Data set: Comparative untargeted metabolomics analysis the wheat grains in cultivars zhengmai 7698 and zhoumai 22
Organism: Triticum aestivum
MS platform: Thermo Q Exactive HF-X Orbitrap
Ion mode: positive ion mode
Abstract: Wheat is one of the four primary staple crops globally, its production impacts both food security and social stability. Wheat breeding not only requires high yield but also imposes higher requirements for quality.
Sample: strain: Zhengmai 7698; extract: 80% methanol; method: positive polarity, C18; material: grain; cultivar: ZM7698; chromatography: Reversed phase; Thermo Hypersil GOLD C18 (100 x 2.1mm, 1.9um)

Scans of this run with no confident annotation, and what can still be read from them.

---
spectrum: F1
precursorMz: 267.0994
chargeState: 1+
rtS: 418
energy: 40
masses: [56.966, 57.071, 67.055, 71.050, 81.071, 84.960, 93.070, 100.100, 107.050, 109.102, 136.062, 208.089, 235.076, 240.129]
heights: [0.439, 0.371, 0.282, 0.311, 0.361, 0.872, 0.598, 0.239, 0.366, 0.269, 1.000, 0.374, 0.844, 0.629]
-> The ion is C12H20KO4+. Another ion of the same compound would help confirm this.

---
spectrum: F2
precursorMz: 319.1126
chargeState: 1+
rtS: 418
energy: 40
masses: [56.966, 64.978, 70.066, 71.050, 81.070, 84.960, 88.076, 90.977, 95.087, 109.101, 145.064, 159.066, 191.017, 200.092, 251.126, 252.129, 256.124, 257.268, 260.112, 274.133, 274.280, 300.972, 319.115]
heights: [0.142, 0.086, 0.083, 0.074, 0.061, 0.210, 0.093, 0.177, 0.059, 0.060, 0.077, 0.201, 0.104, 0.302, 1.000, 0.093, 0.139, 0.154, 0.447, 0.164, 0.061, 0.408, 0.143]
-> Fragments with one fitting formula: 109.101 C8H13+, 88.076 C4H10NO+, 81.070 C6H9+, 71.050 C4H7O+, 70.066 C4H8N+. The spectrum may be mixed.

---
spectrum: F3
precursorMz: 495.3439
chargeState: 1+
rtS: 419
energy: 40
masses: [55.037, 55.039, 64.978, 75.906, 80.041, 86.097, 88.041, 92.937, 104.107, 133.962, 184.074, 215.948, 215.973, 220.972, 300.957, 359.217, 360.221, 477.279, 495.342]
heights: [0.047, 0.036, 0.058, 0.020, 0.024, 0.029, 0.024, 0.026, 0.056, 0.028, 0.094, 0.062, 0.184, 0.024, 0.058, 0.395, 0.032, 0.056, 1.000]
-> Fragments with one fitting formula: 104.107 C5H14NO+, 86.097 C5H12N+.

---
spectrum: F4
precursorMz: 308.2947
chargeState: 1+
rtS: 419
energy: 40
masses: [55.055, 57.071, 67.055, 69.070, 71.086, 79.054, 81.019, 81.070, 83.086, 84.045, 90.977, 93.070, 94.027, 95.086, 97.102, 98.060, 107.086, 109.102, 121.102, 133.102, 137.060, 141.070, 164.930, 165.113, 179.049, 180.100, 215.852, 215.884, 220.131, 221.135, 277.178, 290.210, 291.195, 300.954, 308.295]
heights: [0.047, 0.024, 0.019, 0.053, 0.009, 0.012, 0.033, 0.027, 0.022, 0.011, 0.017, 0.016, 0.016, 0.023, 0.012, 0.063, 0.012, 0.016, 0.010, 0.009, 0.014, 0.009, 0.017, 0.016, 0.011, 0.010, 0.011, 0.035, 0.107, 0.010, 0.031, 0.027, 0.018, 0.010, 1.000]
label: ["C4H7+", "C4H9+", "C5H7+", "C5H9+", "C5H11+", "C6H7+", null, "C6H9+", "C6H11+", "C4H6NO+", null, "C7H9+", null, "C7H11+", "C7H13+", "C5H8NO+", "C8H11+", "C8H13+", "C9H13+", "C10H13+", null, null, null, null, null, null, null, null, null, null, null, null, null, null, "C20H38NO+ (precursor)"]
-> Tentative composition C20H38NO+. The spectrum may be mixed.

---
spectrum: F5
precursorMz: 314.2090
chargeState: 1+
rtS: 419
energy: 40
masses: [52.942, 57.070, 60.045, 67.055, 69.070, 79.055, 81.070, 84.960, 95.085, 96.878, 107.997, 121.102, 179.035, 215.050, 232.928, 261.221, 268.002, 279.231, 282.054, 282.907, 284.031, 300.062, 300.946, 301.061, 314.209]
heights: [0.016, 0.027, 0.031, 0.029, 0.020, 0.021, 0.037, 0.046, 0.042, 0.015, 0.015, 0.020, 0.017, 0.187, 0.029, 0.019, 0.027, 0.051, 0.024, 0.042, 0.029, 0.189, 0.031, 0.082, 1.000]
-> Fragments with one fitting formula: 121.102 C9H13+, 95.085 C7H11+, 81.070 C6H9+, 79.055 C6H7+, 69.070 C5H9+, 67.055 C5H7+, 60.045 C2H6NO+, 57.070 C4H9+.

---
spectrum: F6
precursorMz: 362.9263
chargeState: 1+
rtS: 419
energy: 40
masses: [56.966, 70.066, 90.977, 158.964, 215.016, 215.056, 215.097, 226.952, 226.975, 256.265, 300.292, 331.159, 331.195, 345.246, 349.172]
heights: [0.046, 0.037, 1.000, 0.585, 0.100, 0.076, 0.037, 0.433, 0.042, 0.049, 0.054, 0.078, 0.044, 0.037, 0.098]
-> Likely inorganic or metal-containing ion. The spectrum may be mixed.

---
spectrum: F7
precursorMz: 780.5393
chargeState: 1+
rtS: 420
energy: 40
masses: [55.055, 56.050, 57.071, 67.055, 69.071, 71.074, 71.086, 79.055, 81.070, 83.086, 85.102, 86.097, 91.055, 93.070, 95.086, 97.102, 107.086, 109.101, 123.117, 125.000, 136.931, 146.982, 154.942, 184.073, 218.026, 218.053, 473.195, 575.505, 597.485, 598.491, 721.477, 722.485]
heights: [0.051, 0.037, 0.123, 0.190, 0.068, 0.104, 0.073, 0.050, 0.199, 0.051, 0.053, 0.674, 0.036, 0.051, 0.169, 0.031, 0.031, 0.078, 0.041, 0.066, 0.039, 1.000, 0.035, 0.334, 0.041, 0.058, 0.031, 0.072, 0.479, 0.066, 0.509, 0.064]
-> Fragments with one fitting formula: 109.101 C8H13+, 95.086 C7H11+, 93.070 C7H9+, 86.097 C5H12N+, 85.102 C6H13+, 83.086 C6H11+, 81.070 C6H9+, 71.086 C5H11+, 69.071 C5H9+, 67.055 C5H7+, 57.071 C4H9+, 55.055 C4H7+.

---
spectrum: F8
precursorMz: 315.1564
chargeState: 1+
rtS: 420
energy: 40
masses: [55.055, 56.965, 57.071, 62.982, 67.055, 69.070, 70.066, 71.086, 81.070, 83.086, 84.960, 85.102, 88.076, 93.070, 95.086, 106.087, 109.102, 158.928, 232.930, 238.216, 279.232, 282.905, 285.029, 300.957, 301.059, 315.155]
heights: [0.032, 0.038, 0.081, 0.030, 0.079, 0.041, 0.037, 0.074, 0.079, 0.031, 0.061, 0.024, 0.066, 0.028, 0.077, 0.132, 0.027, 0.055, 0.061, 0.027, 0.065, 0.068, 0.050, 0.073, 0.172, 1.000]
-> Fragments with one fitting formula: 109.102 C8H13+, 106.087 C4H12NO2+, 95.086 C7H11+, 93.070 C7H9+, 88.076 C4H10NO+, 85.102 C6H13+, 83.086 C6H11+, 81.070 C6H9+, 71.086 C5H11+, 70.066 C4H8N+, 69.070 C5H9+, 67.055 C5H7+, 57.071 C4H9+, 55.055 C4H7+. The spectrum may be mixed.

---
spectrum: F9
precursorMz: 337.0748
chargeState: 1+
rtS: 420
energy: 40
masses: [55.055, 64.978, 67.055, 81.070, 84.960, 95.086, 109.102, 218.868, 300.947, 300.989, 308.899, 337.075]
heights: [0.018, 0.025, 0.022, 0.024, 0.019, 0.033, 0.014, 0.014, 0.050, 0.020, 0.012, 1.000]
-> Fragments with one fitting formula: 109.102 C8H13+, 95.086 C7H11+, 81.070 C6H9+, 67.055 C5H7+, 55.055 C4H7+. The spectrum may be mixed.

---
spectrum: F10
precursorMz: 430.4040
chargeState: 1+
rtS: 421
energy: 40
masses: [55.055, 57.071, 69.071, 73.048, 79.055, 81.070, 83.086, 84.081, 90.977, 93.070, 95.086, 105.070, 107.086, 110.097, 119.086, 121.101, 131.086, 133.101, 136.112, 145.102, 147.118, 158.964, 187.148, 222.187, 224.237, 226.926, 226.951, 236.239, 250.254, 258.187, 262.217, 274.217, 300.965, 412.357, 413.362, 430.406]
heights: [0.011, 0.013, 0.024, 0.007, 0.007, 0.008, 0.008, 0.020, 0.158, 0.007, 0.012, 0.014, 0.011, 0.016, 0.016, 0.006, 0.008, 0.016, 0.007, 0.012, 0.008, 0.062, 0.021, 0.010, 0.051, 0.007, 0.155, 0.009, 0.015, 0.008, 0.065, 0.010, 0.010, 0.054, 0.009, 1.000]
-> Fragments with one fitting formula: 147.118 C11H15+, 145.102 C11H13+, 133.101 C10H13+, 131.086 C10H11+, 119.086 C9H11+, 110.097 C7H12N+, 107.086 C8H11+, 105.070 C8H9+, 95.086 C7H11+, 84.081 C5H10N+, 83.086 C6H11+, 81.070 C6H9+, 69.071 C5H9+, 57.071 C4H9+, 55.055 C4H7+.

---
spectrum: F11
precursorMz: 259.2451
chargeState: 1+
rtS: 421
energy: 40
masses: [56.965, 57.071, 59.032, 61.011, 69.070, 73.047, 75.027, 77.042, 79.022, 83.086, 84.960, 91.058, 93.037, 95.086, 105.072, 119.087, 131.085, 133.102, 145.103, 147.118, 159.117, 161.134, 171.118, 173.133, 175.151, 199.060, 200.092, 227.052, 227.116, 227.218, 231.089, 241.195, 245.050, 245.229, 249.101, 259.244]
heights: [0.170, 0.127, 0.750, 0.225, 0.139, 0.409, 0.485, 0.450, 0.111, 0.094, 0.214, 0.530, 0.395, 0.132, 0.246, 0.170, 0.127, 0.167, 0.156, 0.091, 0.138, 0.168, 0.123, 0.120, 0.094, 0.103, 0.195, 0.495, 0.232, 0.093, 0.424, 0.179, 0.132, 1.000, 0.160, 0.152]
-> Fragments with one fitting formula: 57.071 C4H9+. The spectrum may be mixed.

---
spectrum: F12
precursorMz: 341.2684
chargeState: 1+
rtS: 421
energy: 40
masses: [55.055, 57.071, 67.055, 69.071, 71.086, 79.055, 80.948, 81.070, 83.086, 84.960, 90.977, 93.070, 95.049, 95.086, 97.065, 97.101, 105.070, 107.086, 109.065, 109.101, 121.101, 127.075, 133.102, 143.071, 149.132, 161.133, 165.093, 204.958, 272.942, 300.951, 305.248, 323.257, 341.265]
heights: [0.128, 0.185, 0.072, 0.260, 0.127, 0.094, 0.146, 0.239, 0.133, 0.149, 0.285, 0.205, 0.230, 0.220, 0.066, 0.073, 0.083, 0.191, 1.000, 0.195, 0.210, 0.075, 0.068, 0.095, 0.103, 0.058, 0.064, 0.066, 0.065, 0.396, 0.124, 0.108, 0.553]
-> Precursor loses 2 H2O to 305.248. Fragments with one fitting formula: 149.132 C11H17+, 133.102 C10H13+, 121.101 C9H13+, 109.101 C8H13+, 109.065 C7H9O+, 107.086 C8H11+, 105.070 C8H9+, 97.101 C7H13+, 97.065 C6H9O+, 95.086 C7H11+, 95.049 C6H7O+, 93.070 C7H9+, 83.086 C6H11+, 81.070 C6H9+, 79.055 C6H7+, 71.086 C5H11+, 69.071 C5H9+, 67.055 C5H7+, 57.071 C4H9+, 55.055 C4H7+.

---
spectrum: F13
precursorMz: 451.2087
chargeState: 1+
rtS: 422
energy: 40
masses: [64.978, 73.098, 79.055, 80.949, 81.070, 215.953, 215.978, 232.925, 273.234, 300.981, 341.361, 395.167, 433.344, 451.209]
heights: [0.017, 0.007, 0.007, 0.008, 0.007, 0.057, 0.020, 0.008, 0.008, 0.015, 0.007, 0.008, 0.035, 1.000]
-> Fragments with one fitting formula: 81.070 C6H9+, 79.055 C6H7+.

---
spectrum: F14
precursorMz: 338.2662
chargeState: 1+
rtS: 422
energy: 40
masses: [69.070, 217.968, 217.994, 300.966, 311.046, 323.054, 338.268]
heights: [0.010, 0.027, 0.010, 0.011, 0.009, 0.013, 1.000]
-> Tentative composition C18H37NNaO3+. Another ion of the same compound would help confirm this. The spectrum may be mixed.

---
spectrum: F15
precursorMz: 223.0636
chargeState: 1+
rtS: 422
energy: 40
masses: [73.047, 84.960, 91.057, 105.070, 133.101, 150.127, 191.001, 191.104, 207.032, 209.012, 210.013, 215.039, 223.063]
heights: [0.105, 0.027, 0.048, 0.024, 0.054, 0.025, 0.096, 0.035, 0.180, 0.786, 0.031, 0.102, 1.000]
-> Likely metal adduct ion.

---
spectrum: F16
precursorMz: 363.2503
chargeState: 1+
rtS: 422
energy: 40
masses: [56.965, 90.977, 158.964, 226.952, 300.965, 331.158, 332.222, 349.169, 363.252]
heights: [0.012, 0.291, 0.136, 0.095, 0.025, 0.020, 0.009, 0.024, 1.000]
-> The ion is C20H36NaO4+. Another ion of the same compound would help confirm this.
